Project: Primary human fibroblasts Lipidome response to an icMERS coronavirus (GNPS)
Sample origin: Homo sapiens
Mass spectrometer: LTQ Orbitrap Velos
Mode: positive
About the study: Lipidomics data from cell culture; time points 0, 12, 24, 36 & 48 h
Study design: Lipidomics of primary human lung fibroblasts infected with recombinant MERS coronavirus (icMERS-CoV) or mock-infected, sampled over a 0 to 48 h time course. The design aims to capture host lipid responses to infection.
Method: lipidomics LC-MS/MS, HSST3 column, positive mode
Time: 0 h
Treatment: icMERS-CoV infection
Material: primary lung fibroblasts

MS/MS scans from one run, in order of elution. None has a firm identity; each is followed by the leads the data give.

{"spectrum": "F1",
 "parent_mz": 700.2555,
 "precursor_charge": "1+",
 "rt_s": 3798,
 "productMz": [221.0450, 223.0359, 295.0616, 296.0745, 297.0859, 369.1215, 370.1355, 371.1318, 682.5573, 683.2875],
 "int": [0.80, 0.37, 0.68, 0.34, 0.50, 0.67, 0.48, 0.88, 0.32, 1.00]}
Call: Reads as siloxane background ion. A better scan would help confirm this. Estimated probability 0.93.

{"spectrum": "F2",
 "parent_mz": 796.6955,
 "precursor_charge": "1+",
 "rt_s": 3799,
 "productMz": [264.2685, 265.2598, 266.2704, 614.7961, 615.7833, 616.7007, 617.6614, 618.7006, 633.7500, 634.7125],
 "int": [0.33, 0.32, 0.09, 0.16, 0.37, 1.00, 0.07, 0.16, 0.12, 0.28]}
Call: Best ion formula, uncertain: C48H92NO7+. What was isolated is the M+2 isotope of that ion.

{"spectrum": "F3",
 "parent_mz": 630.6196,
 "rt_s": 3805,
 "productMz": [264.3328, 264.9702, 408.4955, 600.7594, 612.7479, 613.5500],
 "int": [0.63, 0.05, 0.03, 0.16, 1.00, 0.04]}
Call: Composition C42H80NO2+; not identified further. A better scan would help confirm this. Much of the strong signal is not assigned to this ion.

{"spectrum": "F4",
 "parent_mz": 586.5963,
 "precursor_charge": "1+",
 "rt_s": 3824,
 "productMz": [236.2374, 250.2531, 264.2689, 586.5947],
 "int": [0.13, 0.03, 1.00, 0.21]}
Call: Likely formula C40H79NO3 ([M+H-2H2O]+, ion C40H76NO+). Class: Sphingolipids. Estimated probability 0.86.
Fragment ions: 236.2374 C16H30N+ | 264.2689 C18H34N+ | 586.5947 C40H76NO+ (precursor)

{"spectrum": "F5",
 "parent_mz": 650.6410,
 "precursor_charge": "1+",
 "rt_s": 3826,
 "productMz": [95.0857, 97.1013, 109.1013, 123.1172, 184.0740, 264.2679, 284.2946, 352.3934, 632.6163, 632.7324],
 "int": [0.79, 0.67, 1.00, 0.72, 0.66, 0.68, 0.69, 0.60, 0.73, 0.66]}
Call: Fragments with one fitting formula: 123.1172 C9H15+, 109.1013 C8H13+, 97.1013 C7H13+, 95.0857 C7H11+.

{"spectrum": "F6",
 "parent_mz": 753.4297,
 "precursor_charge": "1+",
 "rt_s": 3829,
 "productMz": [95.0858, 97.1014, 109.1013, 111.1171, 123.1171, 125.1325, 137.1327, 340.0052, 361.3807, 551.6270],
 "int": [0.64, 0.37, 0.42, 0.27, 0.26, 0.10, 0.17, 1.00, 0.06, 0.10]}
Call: Fragments with one fitting formula: 137.1327 C10H17+, 125.1325 C9H17+, 123.1171 C9H15+, 111.1171 C8H15+, 109.1013 C8H13+, 97.1014 C7H13+, 95.0858 C7H11+.

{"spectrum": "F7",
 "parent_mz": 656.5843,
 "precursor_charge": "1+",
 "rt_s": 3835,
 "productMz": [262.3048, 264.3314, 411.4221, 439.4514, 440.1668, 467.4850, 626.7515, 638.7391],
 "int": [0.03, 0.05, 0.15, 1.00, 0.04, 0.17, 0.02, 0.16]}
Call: Best ion formula, uncertain: C39H78NO6+. Estimated probability 0.69.
Fragment ions: 411.4221 C27H55O2+ | 439.4514 C29H59O2+ | 467.4850 C31H63O2+

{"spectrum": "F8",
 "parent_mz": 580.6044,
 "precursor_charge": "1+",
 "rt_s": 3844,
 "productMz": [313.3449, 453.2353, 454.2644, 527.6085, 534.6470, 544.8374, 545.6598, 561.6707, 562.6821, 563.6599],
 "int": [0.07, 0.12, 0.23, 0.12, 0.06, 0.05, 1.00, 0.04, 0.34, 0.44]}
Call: Best ion formula, uncertain: C38H78NO2+. A better scan would help confirm this. Much of the strong signal is not assigned to this ion.

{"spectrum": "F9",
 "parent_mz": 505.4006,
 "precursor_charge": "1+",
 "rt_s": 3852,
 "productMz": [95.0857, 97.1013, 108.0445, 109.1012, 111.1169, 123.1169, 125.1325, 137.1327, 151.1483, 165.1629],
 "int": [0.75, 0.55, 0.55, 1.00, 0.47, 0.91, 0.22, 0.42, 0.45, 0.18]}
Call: Candidate ion formulas, none certain: C30H53N2O4+ (82% of fragment height). If right, neutral C30H52N2O4, [M+H]+. Assuming C30H53N2O4+: fragment formulas: 151.1483 C11H19+, 137.1327 C10H17+, 125.1325 C9H17+, 123.1169 C9H15+, 111.1169 C8H15+, 109.1012 C8H13+, 108.0445 C6H6NO+, 97.1013 C7H13+, 95.0857 C7H11+.

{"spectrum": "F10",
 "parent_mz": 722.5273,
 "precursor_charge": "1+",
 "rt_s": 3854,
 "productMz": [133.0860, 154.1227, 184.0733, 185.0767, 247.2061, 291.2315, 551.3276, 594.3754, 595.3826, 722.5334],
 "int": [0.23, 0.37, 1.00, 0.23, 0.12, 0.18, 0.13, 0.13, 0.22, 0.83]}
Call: No confident match or formula.

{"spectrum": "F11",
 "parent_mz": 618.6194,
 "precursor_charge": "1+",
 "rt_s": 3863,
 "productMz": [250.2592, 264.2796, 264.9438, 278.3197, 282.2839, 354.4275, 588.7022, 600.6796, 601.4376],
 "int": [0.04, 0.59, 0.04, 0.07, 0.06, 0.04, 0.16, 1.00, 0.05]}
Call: Best ion formula, uncertain: C41H80NO2+. Much of the strong signal is not assigned to this ion.

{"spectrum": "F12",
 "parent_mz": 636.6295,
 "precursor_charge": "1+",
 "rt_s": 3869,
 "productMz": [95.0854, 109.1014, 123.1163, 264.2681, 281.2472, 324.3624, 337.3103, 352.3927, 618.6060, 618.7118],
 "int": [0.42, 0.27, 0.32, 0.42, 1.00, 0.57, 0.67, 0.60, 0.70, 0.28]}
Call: Likely the lipid Cer 41:1;O2 (C41H81NO3, [M+H]+). Estimated probability 0.86.
Fragment ions: 95.0854 C7H11+ | 109.1014 C8H13+ | 123.1163 C9H15+ | 264.2681 C18H34N+ | 281.2472 C18H33O2+ | 324.3624 C22H46N+ | 337.3103 C22H41O2+ | 352.3927 C24H50N+

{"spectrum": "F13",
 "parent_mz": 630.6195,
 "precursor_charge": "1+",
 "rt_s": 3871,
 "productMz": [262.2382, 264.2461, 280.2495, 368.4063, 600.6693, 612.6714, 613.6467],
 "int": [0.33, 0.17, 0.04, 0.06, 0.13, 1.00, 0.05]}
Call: Composition C42H80NO2+; not identified further. A better scan would help confirm this. Much of the strong signal is not assigned to this ion.

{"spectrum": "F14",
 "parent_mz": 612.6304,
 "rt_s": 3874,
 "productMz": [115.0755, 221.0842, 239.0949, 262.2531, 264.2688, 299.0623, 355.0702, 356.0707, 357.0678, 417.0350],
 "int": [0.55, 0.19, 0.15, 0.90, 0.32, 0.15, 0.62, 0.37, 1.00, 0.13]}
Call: No confident match or formula.

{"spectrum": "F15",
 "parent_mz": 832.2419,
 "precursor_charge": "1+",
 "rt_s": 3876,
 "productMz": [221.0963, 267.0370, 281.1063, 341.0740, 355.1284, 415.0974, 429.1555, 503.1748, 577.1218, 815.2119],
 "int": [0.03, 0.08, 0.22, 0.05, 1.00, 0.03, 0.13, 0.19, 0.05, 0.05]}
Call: Reads as siloxane background ion. A better scan would help confirm this. Estimated probability 0.93.

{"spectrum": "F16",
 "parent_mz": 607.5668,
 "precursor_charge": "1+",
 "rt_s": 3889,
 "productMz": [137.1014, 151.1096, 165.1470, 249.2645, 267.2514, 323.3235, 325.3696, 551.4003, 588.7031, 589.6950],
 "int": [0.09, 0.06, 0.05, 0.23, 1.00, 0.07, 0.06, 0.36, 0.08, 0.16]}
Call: Composition C39H75O4+; not identified further. A better scan would help confirm this.

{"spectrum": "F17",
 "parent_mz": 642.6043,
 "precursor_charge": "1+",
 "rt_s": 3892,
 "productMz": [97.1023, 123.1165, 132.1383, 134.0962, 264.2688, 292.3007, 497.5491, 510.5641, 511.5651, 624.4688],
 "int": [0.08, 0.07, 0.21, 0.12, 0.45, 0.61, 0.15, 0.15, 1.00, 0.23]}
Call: Best ion formula, uncertain: C39H80NO5+. Estimated probability 0.71.
Fragment ions: 97.1023 C7H13+ | 123.1165 C9H15+ | 132.1383 C7H18NO+ | 134.0962 C9H12N+ | 264.2688 C18H34N+ | 292.3007 C20H38N+ | 510.5641 C34H72NO+

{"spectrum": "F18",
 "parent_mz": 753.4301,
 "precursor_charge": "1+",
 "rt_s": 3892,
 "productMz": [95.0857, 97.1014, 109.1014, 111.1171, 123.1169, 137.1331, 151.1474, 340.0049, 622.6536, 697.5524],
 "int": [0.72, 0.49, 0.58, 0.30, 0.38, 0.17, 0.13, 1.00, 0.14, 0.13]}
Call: Fragments with one fitting formula: 151.1474 C11H19+, 137.1331 C10H17+, 123.1169 C9H15+, 111.1171 C8H15+, 109.1014 C8H13+, 97.1014 C7H13+, 95.0857 C7H11+.

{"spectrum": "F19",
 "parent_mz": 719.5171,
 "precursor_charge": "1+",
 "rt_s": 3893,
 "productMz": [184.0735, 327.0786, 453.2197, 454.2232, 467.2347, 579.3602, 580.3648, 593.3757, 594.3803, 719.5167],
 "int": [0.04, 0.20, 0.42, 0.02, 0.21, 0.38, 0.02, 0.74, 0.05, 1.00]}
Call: Likely formula C46H71O4P ([M+H]+, ion C46H72O4P+). Estimated probability 0.72.
Fragment ions: 327.0786 C18H16O4P+ | 453.2197 C27H34O4P+ | 467.2347 C28H36O4P+ | 579.3602 C36H52O4P+ | 593.3757 C37H54O4P+ | 719.5167 C46H72O4P+ (precursor)

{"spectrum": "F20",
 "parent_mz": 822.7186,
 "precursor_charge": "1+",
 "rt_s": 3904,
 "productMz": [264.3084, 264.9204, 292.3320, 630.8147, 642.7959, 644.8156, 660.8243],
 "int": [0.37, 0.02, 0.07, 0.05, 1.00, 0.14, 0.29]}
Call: Composition C50H96NO7+; not identified further. A better scan would help confirm this. Much of the strong signal is not assigned to this ion.

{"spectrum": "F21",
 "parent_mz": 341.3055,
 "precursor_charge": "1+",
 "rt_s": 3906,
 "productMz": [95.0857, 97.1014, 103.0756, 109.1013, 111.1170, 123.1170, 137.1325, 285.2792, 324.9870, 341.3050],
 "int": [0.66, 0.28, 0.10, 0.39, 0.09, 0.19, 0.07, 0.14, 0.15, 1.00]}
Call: Likely the lipid MG 18:0 (C21H42O4, [M+H-H2O]+). Estimated probability 0.81.
Fragment ions: 95.0857 C7H11+ | 97.1014 C7H13+ | 103.0756 C5H11O2+ | 109.1013 C8H13+ | 111.1170 C8H15+ | 123.1170 C9H15+ | 137.1325 C10H17+ | 285.2792 C18H37O2+ (C3H4O lost) | 341.3050 C21H41O3+ (precursor)

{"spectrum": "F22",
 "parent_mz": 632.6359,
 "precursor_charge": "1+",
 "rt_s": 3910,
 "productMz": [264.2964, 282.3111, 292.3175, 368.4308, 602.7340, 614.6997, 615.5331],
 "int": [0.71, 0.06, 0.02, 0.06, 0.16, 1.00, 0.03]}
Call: Composition C42H82NO2+; not identified further. A better scan would help confirm this. Much of the strong signal is not assigned to this ion.

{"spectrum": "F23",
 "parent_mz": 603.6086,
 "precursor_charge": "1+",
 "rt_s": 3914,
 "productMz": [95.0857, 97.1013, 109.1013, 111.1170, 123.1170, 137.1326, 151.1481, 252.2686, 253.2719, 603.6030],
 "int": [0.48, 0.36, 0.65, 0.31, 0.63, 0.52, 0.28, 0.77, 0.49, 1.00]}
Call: Fragments with one fitting formula: 151.1481 C11H19+, 137.1326 C10H17+, 123.1170 C9H15+, 111.1170 C8H15+, 109.1013 C8H13+, 97.1013 C7H13+, 95.0857 C7H11+.

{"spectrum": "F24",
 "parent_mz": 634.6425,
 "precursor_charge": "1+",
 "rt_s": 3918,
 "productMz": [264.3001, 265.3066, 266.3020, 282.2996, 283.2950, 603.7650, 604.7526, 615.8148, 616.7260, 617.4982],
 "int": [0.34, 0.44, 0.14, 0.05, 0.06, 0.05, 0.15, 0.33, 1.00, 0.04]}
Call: Reads as inorganic or metal-containing ion. A better scan would help confirm this. Estimated probability 0.78.

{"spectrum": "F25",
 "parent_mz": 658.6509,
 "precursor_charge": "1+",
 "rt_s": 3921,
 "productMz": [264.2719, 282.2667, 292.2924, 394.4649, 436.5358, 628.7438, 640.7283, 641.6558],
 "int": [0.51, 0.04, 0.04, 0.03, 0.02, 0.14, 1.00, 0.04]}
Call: Composition C44H84NO2+; not identified further. A better scan would help confirm this. Much of the strong signal is not assigned to this ion.

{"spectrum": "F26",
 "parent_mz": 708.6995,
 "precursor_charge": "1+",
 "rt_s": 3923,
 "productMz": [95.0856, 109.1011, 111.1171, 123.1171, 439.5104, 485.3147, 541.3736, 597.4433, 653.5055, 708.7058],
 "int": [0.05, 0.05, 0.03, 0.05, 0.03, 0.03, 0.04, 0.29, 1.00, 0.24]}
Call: Fragments with one fitting formula: 123.1171 C9H15+, 109.1011 C8H13+.

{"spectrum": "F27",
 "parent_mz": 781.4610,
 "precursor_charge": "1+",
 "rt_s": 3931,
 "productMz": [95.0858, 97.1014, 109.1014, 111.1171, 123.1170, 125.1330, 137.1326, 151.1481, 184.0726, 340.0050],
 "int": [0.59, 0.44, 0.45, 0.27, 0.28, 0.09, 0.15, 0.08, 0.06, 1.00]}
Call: Fragments with one fitting formula: 151.1481 C11H19+, 137.1326 C10H17+, 125.1330 C9H17+, 123.1170 C9H15+, 111.1171 C8H15+, 109.1014 C8H13+, 97.1014 C7H13+, 95.0858 C7H11+.

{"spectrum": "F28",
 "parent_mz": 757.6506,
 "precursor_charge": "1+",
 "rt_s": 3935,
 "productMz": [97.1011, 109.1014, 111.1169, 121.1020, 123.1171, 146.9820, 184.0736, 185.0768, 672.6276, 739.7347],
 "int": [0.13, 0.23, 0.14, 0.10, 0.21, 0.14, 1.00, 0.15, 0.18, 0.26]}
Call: Fragments with one fitting formula: 123.1171 C9H15+, 121.1020 C9H13+, 111.1169 C8H15+, 109.1014 C8H13+, 97.1011 C7H13+.

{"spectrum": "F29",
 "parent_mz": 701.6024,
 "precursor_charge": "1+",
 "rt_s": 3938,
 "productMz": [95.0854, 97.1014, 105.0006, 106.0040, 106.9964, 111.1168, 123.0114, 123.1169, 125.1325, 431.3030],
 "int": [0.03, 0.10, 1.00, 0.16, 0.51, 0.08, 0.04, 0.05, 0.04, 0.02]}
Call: Fragments with one fitting formula: 123.1169 C9H15+, 111.1168 C8H15+, 97.1014 C7H13+.

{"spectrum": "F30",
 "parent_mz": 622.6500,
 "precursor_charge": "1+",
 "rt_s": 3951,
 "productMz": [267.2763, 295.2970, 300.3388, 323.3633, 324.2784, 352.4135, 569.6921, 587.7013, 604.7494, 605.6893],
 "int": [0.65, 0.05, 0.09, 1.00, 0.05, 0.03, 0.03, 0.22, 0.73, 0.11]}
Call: Best ion formula, uncertain: C41H84NO2+. A better scan would help confirm this.

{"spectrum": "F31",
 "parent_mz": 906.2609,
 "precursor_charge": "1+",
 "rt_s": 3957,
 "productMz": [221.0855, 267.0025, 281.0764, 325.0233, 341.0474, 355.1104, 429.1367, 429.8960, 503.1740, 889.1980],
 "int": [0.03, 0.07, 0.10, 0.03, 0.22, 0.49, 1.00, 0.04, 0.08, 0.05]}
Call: Reads as siloxane background ion. A better scan would help confirm this. Estimated probability 0.93.

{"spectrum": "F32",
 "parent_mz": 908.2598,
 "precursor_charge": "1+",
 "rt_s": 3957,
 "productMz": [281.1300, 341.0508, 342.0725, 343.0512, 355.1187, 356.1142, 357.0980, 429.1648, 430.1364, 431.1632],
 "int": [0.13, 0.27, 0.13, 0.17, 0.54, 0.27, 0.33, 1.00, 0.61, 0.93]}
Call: Reads as siloxane background ion. A better scan would help confirm this. Estimated probability 0.93.

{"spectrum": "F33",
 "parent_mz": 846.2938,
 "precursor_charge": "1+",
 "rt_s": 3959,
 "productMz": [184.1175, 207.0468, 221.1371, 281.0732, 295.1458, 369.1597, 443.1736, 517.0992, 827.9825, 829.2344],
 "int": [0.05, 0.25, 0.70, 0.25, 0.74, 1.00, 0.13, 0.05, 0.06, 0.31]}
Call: Reads as siloxane background ion. A better scan would help confirm this. Estimated probability 0.93.

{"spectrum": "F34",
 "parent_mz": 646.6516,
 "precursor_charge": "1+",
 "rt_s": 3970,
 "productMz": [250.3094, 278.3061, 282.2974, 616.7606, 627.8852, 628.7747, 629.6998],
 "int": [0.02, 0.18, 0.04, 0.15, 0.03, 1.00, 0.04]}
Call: Composition C43H84NO2+; not identified further. A better scan would help confirm this. Much of the strong signal is not assigned to this ion.
